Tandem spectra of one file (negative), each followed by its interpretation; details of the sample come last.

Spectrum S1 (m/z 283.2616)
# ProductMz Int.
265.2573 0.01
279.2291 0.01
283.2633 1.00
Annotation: Ion formula C18H35O2-; adduct and structure open. This scan alone may not settle the call. tR 0.8 min. Energy setting: 30.

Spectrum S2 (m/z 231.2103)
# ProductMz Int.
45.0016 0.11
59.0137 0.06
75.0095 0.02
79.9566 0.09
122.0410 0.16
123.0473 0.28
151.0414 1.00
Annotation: Ion formula probably C17H27-. This ion alone may not settle the call. Some main peaks are unassigned, so the spectrum may be mixed. tR 0.8 min. Energy setting: 30.

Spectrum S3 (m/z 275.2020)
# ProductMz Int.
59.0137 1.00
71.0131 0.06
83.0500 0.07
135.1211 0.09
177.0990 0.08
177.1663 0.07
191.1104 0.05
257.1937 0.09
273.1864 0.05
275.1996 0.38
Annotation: Ion formula probably C18H27O2-. This scan alone may not settle the call. Confidence 0.72. tR 0.8 min. Energy setting: 30.
Fragment ions: m/z 275.1996 C18H27O2- precursor; m/z 83.0500 C5H7O-; m/z 71.0131 C3H3O2-; m/z 59.0137 C2H3O2-

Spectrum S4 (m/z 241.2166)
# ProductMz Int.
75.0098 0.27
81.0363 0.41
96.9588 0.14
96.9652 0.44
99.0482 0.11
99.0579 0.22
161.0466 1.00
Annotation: Ion formula probably C15H29O2-. Some main peaks are unassigned, so the spectrum may be mixed. tR 0.8 min. Energy setting: 30.

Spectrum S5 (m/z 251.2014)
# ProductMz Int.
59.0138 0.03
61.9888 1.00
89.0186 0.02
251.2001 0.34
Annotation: Ion formula probably C16H27O2-. This scan alone may not settle the call. Some main peaks are unassigned, so the spectrum may be mixed. tR 0.8 min. Energy setting: 30.

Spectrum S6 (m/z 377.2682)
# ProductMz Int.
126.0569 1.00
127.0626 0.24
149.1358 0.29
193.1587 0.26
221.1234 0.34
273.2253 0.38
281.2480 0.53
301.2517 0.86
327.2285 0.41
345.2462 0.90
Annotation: Ion formula probably C23H37O4-. tR 0.8 min. Energy setting: 30.

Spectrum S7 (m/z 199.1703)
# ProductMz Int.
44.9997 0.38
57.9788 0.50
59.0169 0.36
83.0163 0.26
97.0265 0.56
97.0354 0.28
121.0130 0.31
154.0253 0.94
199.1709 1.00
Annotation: C12H23O2-; most likely C12H24O2 as [M-H]-. No structure assigned. Some main peaks are unassigned, so the spectrum may be mixed. tR 0.9 min. Energy setting: 30.

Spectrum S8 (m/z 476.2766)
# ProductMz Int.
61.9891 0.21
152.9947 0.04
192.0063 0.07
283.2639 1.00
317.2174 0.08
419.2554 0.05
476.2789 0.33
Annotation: Ion formula probably C23H43NO7P-. This ion alone may not settle the call. Confidence 0.52. tR 0.9 min. Energy setting: 30.
Fragment ions: m/z 476.2789 C23H43NO7P- precursor; m/z 419.2554 C21H40O6P- (C2H3NO lost); m/z 283.2639 C18H35O2-; m/z 192.0063 C5H7NO5P-; m/z 152.9947 C3H6O5P-

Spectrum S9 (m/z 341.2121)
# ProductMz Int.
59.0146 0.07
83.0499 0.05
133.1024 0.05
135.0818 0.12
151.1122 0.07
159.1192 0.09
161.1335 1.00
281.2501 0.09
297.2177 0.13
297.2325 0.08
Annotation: Probably FA 22:7;O, C22H30O3, as [M-H]-. Confidence 0.82. tR 0.9 min. Energy setting: 30.
Fragment ions: m/z 161.1335 C12H17-; m/z 151.1122 C10H15O-; m/z 135.0818 C9H11O-; m/z 133.1024 C10H13-; m/z 83.0499 C5H7O-; m/z 59.0146 C2H3O2-

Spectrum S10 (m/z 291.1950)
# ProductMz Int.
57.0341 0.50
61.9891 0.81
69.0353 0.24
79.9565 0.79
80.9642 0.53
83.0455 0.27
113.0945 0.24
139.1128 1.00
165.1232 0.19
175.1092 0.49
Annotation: Ion formula probably C18H27O3-. tR 0.9 min. Energy setting: 30.

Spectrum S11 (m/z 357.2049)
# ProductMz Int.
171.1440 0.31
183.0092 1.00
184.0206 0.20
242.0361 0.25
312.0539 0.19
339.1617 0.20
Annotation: Ion formula C20H30NaO4-; adduct and structure open. This ion alone may not settle the call. The spectrum may be mixed. tR 0.9 min. Energy setting: 30.

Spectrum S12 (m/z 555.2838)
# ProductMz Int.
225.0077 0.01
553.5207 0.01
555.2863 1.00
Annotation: Ion formula probably C25H47O11S-. Confidence 0.57. tR 0.9 min. Energy setting: 30.
Fragment ions: m/z 555.2863 C25H47O11S- precursor; m/z 225.0077 C6H9O7S-

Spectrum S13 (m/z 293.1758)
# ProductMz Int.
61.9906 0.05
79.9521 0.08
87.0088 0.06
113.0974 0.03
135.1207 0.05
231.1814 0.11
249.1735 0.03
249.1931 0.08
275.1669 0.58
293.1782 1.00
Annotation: C17H25O4-; most likely C17H26O4 as [M-H]-. No structure assigned. Confidence 0.72. tR 0.9 min. Energy setting: 30.
Fragment ions: m/z 293.1782 C17H25O4- precursor; m/z 275.1669 C17H23O3- (H2O lost); m/z 113.0974 C7H13O-; m/z 87.0088 C3H3O3-

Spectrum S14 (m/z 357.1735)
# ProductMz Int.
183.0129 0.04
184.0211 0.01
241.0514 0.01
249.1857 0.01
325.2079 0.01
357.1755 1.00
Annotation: Ion formula probably C19H22FN4O2-. This scan alone may not settle the call. Confidence 0.84. tR 0.9 min. Energy setting: 30.
Fragment ions: m/z 357.1755 C19H22FN4O2- precursor; m/z 241.0514 C12H6FN4O-

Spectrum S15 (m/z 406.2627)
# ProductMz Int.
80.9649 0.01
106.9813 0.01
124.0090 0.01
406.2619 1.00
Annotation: C20H40NO5S-; most likely C20H41NO5S as [M-H]-. No structure assigned. Likely class: Fatty Acyls. Confidence 0.72. tR 0.9 min. Energy setting: 30.
Fragment ions: m/z 406.2619 C20H40NO5S- precursor; m/z 106.9813 C2H3O3S-; m/z 80.9649 HO3S-
Candidates for C20H41NO5S [M-H]-, with the chance of each: 0.10 CCCCCCCCCCCCCCCC(O)CC(=O)NCCS(=O)(=O)O (in silico); 0.04 CCCCCCCCCCCCCCCCC(O)C(=O)NCCS(=O)(=O)O (in silico); 0.86 not listed

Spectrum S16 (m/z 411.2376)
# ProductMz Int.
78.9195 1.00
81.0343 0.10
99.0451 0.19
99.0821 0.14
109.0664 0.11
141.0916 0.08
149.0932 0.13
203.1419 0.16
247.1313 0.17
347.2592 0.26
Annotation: Ion formula probably C22H35O7-. Some main peaks are unassigned, so the spectrum may be mixed. tR 1.0 min. Energy setting: 30.

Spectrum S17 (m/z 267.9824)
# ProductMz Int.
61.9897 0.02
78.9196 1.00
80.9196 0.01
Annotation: Likely inorganic or metal-containing ion. Confidence 0.80. tR 1.0 min. Energy setting: 30.

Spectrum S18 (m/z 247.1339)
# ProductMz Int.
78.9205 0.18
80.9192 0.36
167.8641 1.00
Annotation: Ion formula probably C15H19O3-. Some main peaks are unassigned, so the spectrum may be mixed. tR 1.0 min. Energy setting: 30.

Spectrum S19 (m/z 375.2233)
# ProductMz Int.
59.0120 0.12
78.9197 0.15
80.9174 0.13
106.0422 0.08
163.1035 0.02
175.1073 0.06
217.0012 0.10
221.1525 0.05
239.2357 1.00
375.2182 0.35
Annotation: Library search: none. Formula candidates: C16H31N4O6- (53% of fragment height). tR 1.0 min. Energy setting: 30.

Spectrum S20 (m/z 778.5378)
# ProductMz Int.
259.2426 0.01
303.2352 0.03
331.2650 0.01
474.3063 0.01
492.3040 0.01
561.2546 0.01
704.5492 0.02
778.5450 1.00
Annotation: C44H77NO8P-; most likely C44H78NO8P as [M-H]-. No structure assigned. Likely class: Glycerophospholipids. Confidence 0.74. tR 1.0 min. Energy setting: 30.
Fragment ions: m/z 778.5450 C44H77NO8P- precursor; m/z 492.3040 C28H45O5P-•; m/z 331.2650 C22H35O2-; m/z 259.2426 C19H31-
Candidates for C44H78NO8P [M-H]-, with the chance of each: 0.20 CCCCCC=CCC=CCC=CCC=CCCCC(=O)OCC(O)COP(=O)(O)OCCNC(=O)CCCCCCCC=CCCCCCCCCC; 0.07 CCC=CCC=CCC=CCC=CCCCCCCC(=O)OC(COC=CCCCCCCCCC(C)C)COP(=O)(O)OCCNC(=O)CCCCC; 0.07 CCCCCC=CCC=CCC=CCC=CCCCC(=O)OC(COC=CCCCCCCCCC(C)C)COP(=O)(O)OCCNC(=O)CCCCC; 0.05 PE-NMe(18:1(9Z)/20:4(8Z,11Z,14Z,17Z)), CCC=CCC=CCC=CCC=CCCCCCCC(=O)OC(COC(=O)CCCCCCCC=CCCCCCCCC)COP(=O)(O)OCCNC; 0.61 not listed

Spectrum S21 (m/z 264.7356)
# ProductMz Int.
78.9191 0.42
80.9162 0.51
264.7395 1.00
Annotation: Likely inorganic or metal-containing ion. Confidence 0.80. The spectrum may be mixed. tR 1.0 min. Energy setting: 30.

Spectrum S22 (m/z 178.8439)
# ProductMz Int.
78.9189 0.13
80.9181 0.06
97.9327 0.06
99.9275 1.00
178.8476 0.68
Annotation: Likely inorganic or metal-containing ion. Confidence 0.80. tR 1.0 min. Energy setting: 30.

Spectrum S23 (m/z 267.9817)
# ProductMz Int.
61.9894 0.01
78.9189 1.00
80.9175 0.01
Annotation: Likely inorganic or metal-containing ion. Confidence 0.80. tR 1.0 min. Energy setting: 30.

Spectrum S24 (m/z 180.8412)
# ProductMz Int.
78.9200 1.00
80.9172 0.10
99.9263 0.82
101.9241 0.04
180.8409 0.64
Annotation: Likely inorganic or metal-containing ion. This scan alone may not settle the call. Confidence 0.78. tR 1.0 min. Energy setting: 30.

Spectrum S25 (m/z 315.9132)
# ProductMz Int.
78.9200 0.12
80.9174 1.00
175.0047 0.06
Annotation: Likely inorganic or metal-containing ion. Confidence 0.80. tR 1.0 min. Energy setting: 30.

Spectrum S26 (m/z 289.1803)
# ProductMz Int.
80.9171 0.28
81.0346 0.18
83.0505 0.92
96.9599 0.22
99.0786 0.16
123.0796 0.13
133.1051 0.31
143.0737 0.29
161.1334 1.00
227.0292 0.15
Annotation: Ion formula C18H25O3-; adduct and structure open. This scan alone may not settle the call. Confidence 0.94. tR 1.1 min. Energy setting: 30.
Fragment ions: m/z 161.1334 C12H17-; m/z 83.0505 C5H7O-; m/z 81.0346 C5H5O-

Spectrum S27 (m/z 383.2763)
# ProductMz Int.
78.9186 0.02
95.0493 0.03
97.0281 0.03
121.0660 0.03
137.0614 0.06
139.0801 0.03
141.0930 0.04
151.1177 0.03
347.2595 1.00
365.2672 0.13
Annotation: C22H39O5-; most likely C22H40O5 as [M-H]-. No structure assigned. Likely class: Fatty Acyls. Confidence 0.90. The spectrum may be mixed. tR 1.1 min. Energy setting: 30.
Fragment ions: m/z 365.2672 C22H37O4- (H2O lost); m/z 347.2595 C22H35O3- (2 H2O lost); m/z 137.0614 C8H9O2-
Candidates for C22H40O5 [M-H]-, with the chance of each: 0.07 CCCCC(C)(O)CC=CC1C(O)CC(=O)C1CCCCCCC(O)CO; 0.04 CCCCC(C)CC(O)CCC1C(O)CC(=O)C1CCCCCCC(=O)O (in silico); 0.89 not listed

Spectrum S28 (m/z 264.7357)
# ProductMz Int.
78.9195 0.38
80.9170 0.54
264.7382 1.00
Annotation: Likely inorganic or metal-containing ion. Confidence 0.80. The spectrum may be mixed. tR 1.1 min. Energy setting: 30.

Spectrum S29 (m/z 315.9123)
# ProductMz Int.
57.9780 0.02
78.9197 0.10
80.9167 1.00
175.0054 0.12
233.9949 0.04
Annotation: Likely inorganic or metal-containing ion. Confidence 0.80. tR 1.1 min. Energy setting: 30.

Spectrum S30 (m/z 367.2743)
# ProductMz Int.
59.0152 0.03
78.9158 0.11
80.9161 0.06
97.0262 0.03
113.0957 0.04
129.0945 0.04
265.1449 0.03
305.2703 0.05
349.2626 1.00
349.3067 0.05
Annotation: Ion formula probably C22H37O4-. What was isolated is the M+2 isotope of that ion. tR 1.1 min. Energy setting: 30.

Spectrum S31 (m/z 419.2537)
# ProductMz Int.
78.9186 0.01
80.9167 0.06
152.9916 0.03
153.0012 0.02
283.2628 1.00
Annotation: Ion formula probably C21H40O6P-. Confidence 0.67. tR 1.1 min. Energy setting: 30.
Fragment ions: m/z 283.2628 C18H35O2-
Candidates for C21H41O6P [M-H]-, with the chance of each: 0.46 CPA(18:0/0:0), CCCCCCCCCCCCCCCCCC(=O)OCC1COP(=O)(O)O1; 0.54 not listed

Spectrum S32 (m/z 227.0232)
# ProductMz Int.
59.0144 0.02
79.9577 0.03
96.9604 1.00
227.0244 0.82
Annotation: C6H11O7S-; most likely C6H12O7S as [M-H]-. No structure assigned. Confidence 0.88. tR 1.1 min. Energy setting: 30.
Fragment ions: m/z 227.0244 C6H11O7S- precursor; m/z 96.9604 HO4S-

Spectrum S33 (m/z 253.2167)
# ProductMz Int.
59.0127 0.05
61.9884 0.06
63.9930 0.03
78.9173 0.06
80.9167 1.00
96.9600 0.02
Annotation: Ion formula probably C16H29O2-. Some main peaks are unassigned, so the spectrum may be mixed. The spectrum may be mixed. tR 1.2 min. Energy setting: 30.

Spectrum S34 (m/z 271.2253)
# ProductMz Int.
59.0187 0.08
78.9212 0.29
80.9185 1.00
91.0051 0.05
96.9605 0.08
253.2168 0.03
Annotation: Ion formula probably C16H31O3-. This scan alone may not settle the call. Some main peaks are unassigned, so the spectrum may be mixed. The spectrum may be mixed. tR 1.2 min. Energy setting: 30.

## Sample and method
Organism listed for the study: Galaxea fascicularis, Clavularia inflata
Instrument: ABI Sciex 6600 TripleTOF
Treatment: heat stress (33 °C)
Time: 72 h
Method: HILIC, negative mode
Material: whole coral holobiont
Data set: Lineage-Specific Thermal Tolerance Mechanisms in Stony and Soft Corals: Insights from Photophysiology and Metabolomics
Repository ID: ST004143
